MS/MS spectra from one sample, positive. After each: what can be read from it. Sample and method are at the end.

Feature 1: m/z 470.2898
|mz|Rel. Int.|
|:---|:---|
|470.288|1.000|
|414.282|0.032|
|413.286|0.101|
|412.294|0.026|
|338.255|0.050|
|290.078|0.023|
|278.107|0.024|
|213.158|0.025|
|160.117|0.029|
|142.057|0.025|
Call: Unknown. Observed at 4.4 min.

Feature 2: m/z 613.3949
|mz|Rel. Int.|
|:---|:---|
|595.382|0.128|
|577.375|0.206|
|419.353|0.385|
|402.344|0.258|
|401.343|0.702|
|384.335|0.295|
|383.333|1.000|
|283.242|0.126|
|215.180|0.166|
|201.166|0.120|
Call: C33H57O10+; most likely C33H56O10 as [M+H]+. No structure assigned. Likely class: Steroids and steroid derivatives. Confidence 0.73. Observed at 4.6 min.
Peak formulas, by exact mass: 595.382 = C33H55O9+ (loss of H2O); 577.375 = C33H53O8+ (loss of 2 H2O); 419.353 = C27H47O3+ (loss of C6H10O7); 401.343 = C27H45O2+; 383.333 = C27H43O+; 283.242 = C21H31+; 215.180 = C16H23+

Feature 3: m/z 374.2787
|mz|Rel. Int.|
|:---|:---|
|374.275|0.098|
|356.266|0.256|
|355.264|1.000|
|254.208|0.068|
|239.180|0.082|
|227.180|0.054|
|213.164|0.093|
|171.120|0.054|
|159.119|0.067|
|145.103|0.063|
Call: Tentative formulas, best first: C22H36N3O2+, score 0.33. Observed at 4.6 min.

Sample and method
Organism: Homo sapiens
Acquired on: impact
Preparation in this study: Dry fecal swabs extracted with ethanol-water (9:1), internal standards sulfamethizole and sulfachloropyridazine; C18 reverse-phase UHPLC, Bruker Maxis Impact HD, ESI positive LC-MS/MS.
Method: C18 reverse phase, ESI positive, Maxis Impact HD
Material: feces
Time: day 2
Clinical group: healthy
Extract: ethanol-water (9:1)
Project: Malawi Legume Study
Keywords: Stool, metabolomics
Accession: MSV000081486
